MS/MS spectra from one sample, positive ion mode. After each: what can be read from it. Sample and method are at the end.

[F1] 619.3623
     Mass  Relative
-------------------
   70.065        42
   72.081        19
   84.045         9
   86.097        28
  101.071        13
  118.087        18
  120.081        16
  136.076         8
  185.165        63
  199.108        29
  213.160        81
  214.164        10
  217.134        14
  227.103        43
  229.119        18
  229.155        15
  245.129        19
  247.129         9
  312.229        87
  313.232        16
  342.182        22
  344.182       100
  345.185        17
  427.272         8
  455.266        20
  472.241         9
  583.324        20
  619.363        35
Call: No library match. No formula scored well. Small ions: 118.087 C5H12NO2+, 101.071 C4H9N2O+, 86.097 C5H12N+, 84.045 C4H6NO+, 72.081 C4H10N+, 70.065 C4H8N+. Possible markers: 86.097 (leucine or isoleucine immonium), 70.065 (proline immonium). tR 7.3 min.

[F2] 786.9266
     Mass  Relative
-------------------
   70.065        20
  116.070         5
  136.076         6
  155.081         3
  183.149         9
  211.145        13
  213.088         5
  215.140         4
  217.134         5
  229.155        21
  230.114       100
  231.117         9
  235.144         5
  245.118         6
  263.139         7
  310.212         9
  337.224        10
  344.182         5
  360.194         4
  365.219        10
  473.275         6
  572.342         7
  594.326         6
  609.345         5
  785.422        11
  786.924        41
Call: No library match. No formula scored well. Small ions: 116.070 C5H10NO2+, 70.065 C4H8N+. Possible markers: 70.065 (proline immonium). tR 7.4 min.

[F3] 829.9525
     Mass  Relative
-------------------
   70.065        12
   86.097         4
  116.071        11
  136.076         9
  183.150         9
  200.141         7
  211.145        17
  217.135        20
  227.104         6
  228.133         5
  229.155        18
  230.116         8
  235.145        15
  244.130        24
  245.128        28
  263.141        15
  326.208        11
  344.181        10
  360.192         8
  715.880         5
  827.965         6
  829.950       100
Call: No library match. No formula scored well. Small ions: 116.071 C5H10NO2+, 86.097 C5H12N+, 70.065 C4H8N+. Possible markers: 70.065 (proline immonium). tR 7.3 min.

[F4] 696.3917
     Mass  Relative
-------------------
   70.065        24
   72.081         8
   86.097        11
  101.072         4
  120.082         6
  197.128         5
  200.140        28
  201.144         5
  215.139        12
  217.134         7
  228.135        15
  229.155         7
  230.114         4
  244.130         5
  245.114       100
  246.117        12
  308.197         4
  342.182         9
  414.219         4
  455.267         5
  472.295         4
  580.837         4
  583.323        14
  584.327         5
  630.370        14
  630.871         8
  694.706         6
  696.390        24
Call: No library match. No formula scored well. Small ions: 86.097 C5H12N+, 72.081 C4H10N+, 70.065 C4H8N+. Possible markers: 70.065 (proline immonium). tR 7.4 min.

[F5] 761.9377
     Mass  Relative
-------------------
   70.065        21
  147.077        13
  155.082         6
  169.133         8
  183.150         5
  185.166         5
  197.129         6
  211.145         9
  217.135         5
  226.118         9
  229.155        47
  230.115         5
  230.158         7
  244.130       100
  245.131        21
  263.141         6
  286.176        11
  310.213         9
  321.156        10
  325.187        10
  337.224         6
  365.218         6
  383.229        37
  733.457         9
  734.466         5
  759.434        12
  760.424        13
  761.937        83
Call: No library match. No formula scored well. Small ions: 147.077 C5H11N2O3+, 70.065 C4H8N+. Possible markers: 70.065 (proline immonium). tR 7.5 min.

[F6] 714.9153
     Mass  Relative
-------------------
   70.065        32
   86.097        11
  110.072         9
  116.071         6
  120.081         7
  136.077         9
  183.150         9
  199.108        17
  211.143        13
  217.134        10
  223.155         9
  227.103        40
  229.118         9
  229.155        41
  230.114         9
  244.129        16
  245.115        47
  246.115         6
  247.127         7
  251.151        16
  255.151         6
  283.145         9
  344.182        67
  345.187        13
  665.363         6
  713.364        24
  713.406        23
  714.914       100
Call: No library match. No formula scored well. Small ions: 136.077 C8H10NO+, 116.071 C5H10NO2+, 86.097 C5H12N+, 70.065 C4H8N+. Possible markers: 86.097 (leucine or isoleucine immonium), 70.065 (proline immonium). tR 7.4 min.

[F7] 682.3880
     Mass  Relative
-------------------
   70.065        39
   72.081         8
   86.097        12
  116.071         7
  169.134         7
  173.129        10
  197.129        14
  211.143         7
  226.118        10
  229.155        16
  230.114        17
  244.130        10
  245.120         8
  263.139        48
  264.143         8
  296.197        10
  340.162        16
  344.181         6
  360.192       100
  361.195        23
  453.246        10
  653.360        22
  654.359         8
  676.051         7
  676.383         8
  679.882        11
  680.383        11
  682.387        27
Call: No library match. No formula scored well. Small ions: 169.134 C9H17N2O+, 116.071 C5H10NO2+, 86.097 C5H12N+, 72.081 C4H10N+, 70.065 C4H8N+. Possible markers: 70.065 (proline immonium). tR 7.3 min.

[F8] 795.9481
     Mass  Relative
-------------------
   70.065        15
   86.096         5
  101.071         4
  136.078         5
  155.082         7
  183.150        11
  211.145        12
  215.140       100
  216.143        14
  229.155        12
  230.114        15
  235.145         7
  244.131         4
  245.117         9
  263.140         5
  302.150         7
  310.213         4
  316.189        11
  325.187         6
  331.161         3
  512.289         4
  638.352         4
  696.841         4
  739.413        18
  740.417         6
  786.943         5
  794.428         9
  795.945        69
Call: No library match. No formula scored well. Small ions: 86.096 C5H12N+, 70.065 C4H8N+. Possible markers: 70.065 (proline immonium). tR 7.3 min.

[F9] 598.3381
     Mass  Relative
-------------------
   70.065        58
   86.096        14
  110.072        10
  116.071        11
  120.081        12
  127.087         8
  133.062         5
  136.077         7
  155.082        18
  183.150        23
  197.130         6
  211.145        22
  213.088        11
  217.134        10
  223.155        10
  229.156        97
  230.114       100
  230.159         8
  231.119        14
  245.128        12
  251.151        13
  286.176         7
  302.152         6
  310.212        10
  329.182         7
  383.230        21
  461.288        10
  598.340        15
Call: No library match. No formula scored well. Small ions: 155.082 C7H11N2O2+, 136.077 C8H10NO+, 127.087 C6H11N2O+, 116.071 C5H10NO2+, 86.096 C5H12N+, 70.065 C4H8N+. Possible markers: 70.065 (proline immonium). tR 7.4 min.

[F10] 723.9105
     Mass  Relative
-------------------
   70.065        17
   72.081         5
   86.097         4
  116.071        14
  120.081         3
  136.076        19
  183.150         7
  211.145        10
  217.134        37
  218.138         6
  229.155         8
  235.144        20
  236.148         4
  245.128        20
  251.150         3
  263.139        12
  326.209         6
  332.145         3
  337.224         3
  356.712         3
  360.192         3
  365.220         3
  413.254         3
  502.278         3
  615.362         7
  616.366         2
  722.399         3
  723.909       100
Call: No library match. No formula scored well. Small ions: 136.076 C8H10NO+, 116.071 C5H10NO2+, 86.097 C5H12N+, 72.081 C4H10N+, 70.065 C4H8N+. Possible markers: 136.076 (tyrosine immonium), 70.065 (proline immonium). tR 7.4 min.

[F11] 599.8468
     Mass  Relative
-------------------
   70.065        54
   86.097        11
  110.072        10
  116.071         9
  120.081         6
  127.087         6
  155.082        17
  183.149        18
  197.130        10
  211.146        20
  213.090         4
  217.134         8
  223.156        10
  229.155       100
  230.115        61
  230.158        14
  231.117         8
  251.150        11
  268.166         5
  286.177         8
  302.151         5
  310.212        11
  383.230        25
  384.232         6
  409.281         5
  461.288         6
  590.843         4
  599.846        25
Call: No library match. No formula scored well. Small ions: 116.071 C5H10NO2+, 86.097 C5H12N+, 70.065 C4H8N+. Possible markers: 70.065 (proline immonium). tR 7.4 min.

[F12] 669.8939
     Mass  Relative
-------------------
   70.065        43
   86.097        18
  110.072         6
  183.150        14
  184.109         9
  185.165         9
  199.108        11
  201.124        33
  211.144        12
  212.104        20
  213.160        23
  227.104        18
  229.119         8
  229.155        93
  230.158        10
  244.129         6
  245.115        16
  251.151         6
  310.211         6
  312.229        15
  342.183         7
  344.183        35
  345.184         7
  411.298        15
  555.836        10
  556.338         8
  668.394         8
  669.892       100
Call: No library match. No formula scored well. Small ions: 86.097 C5H12N+, 70.065 C4H8N+. Possible markers: 86.097 (leucine or isoleucine immonium), 70.065 (proline immonium). tR 7.5 min.

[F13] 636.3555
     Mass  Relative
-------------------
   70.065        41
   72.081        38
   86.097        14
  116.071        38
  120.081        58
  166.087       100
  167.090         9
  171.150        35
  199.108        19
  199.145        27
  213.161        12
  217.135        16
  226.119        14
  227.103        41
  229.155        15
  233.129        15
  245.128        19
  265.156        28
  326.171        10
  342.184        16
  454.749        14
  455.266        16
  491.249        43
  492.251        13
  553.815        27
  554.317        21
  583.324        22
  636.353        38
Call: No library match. No formula scored well. Small ions: 171.150 C9H19N2O+, 116.071 C5H10NO2+, 86.097 C5H12N+, 72.081 C4H10N+, 70.065 C4H8N+. Possible markers: 70.065 (proline immonium). tR 7.4 min.

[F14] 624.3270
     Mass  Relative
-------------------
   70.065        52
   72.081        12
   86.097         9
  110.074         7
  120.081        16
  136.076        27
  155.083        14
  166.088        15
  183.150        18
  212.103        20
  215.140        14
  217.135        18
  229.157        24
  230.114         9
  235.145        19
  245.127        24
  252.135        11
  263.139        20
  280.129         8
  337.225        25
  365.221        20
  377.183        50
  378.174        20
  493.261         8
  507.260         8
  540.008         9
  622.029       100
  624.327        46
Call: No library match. No formula scored well. Small ions: 136.076 C8H10NO+, 86.097 C5H12N+, 72.081 C4H10N+, 70.065 C4H8N+. Possible markers: 136.076 (tyrosine immonium), 70.065 (proline immonium). tR 7.3 min.

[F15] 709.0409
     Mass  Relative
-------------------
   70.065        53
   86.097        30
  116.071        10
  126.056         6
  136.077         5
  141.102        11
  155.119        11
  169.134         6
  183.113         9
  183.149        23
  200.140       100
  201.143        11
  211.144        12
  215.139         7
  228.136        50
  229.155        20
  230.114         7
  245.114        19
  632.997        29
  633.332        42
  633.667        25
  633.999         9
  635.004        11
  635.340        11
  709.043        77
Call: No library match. No formula scored well. Small ions: 169.134 C9H17N2O+, 141.102 C7H13N2O+, 126.056 C6H8NO2+, 116.071 C5H10NO2+, 86.097 C5H12N+, 70.065 C4H8N+. Possible markers: 86.097 (leucine or isoleucine immonium), 70.065 (proline immonium). tR 7.5 min.

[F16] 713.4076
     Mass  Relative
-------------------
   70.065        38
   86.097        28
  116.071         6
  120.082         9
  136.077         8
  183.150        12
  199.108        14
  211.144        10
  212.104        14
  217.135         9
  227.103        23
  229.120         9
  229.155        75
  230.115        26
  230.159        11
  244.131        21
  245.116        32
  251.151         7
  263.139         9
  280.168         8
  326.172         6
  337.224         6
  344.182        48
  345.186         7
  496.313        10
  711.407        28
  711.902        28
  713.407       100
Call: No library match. No formula scored well. Small ions: 116.071 C5H10NO2+, 86.097 C5H12N+, 70.065 C4H8N+. Possible markers: 86.097 (leucine or isoleucine immonium), 70.065 (proline immonium). tR 7.3 min.

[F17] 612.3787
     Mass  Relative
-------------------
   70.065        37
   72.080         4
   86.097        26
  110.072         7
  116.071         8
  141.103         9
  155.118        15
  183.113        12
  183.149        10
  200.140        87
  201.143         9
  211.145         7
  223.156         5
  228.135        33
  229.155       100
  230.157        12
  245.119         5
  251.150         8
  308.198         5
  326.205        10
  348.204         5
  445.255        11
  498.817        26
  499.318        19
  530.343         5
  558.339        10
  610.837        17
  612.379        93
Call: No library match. No formula scored well. Small ions: 141.103 C7H13N2O+, 116.071 C5H10NO2+, 86.097 C5H12N+, 70.065 C4H8N+. Possible markers: 86.097 (leucine or isoleucine immonium), 70.065 (proline immonium). tR 7.4 min.

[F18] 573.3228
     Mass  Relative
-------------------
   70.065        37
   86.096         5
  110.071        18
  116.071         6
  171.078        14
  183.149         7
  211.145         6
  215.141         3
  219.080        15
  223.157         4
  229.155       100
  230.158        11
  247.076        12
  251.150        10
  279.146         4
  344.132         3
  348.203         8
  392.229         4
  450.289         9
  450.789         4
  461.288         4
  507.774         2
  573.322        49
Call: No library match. No formula scored well. Small ions: 116.071 C5H10NO2+, 110.071 C5H8N3+, 86.096 C5H12N+, 70.065 C4H8N+. Possible markers: 110.071 (histidine immonium), 70.065 (proline immonium). tR 7.4 min.

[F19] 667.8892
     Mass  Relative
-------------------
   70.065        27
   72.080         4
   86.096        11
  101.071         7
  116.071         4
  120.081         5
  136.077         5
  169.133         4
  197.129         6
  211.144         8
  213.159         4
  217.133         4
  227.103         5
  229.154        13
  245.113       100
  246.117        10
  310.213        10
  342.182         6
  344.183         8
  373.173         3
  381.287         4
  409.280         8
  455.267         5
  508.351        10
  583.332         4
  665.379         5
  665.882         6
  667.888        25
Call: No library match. No formula scored well. Small ions: 101.071 C4H9N2O+, 86.096 C5H12N+, 70.065 C4H8N+. Possible markers: 70.065 (proline immonium). tR 7.4 min.

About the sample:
Mass spectrometer: impact
Time: 24 h
Treatment: untreated control
Medium: LB
Run type: medium control
Extract: solid-phase extraction
Project: Burkholderia trimethoprim LB
